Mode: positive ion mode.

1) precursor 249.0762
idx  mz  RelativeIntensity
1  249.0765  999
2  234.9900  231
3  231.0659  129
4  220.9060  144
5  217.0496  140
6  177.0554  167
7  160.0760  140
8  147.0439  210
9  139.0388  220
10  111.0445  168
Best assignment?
Mass differences fit H2O to 231.0659, CH4O to 217.0496. By mass alone: 111.0445 C6H7O2+. The spectrum may be mixed. Elutes at 5.1 min. CE 40.

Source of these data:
Sample origin: Triticum aestivum
MS platform: Thermo Q Exactive HF-X Orbitrap
Sample metadata: method: positive polarity, C18; strain: Zhengmai 7698; extract: 80% methanol; material: grain; cultivar: ZM7698; chromatography: Reversed phase; Thermo Hypersil GOLD C18 (100 x 2.1mm, 1.9um)
Title: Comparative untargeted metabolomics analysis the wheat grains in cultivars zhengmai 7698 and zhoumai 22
